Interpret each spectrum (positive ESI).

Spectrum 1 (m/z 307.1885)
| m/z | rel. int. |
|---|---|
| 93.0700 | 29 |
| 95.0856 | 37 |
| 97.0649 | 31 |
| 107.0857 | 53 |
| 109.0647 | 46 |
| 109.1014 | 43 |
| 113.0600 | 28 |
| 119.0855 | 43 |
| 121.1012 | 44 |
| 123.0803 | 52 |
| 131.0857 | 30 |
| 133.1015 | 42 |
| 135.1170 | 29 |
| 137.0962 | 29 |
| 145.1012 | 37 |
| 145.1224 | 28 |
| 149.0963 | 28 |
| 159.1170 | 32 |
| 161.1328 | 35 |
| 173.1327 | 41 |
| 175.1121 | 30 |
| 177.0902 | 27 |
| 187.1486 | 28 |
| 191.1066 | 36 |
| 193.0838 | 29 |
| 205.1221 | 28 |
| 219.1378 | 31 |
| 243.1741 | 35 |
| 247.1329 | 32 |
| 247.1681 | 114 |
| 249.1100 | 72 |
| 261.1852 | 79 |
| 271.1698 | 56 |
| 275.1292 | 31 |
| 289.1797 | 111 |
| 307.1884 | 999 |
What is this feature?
Neutral losses: C2H4O2 to 247.1681. Low-mass fragments fit 145.1224 C8H17O2+, 145.1012 C11H13+, 137.0962 C9H13O+, 135.1170 C10H15+, 121.1012 C9H13+, 119.0855 C9H11+, 113.0600 C6H9O2+, 109.1014 C8H13+, 109.0647 C7H9O+, 107.0857 C8H11+, 97.0649 C6H9O+, 95.0856 C7H11+, 93.0700 C7H9+. No confident formula. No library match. Observed at 561 s.

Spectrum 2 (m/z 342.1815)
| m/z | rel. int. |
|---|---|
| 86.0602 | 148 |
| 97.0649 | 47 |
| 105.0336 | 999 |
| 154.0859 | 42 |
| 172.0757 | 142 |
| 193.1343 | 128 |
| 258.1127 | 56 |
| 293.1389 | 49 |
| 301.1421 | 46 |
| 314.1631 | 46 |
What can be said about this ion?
Ranked ion formulas (unconfirmed): C19H24N3O3+ 0.76. The first would be C19H23N3O3 as [M+H]+. Assuming C19H24N3O3+: fragments: 258.1127 C15H16NO3+, 193.1343 C11H17N2O+, 172.0757 C11H10NO+, 154.0859 C8H12NO2+, 105.0336 C7H5O+, 97.0649 C6H9O+, 86.0602 C4H8NO+. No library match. Observed at 548 s.

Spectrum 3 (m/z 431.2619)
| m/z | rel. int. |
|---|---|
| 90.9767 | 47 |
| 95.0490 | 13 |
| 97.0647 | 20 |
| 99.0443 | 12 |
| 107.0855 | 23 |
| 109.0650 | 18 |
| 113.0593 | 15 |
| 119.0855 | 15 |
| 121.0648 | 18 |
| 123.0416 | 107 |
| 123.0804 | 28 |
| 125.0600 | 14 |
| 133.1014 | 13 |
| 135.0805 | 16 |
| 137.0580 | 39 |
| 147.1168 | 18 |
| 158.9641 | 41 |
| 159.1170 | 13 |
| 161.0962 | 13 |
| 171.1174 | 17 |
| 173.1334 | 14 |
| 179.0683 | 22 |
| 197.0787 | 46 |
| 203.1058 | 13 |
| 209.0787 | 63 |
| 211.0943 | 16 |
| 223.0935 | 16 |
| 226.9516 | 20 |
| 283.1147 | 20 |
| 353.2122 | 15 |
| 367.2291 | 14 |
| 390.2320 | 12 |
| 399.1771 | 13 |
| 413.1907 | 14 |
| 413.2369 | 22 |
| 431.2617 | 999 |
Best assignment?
Low-mass fragments fit 171.1174 C13H15+, 159.1170 C12H15+, 147.1168 C11H15+, 135.0805 C9H11O+, 133.1014 C10H13+, 125.0600 C7H9O2+, 121.0648 C8H9O+, 119.0855 C9H11+, 109.0650 C7H9O+, 107.0855 C8H11+, 99.0443 C5H7O2+, 97.0647 C6H9O+, 95.0490 C6H7O+. No confident formula. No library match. Observed at 554 s.

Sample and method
Source given for the study: environmental samples
Mass spectrometer: Q Exactive
Material: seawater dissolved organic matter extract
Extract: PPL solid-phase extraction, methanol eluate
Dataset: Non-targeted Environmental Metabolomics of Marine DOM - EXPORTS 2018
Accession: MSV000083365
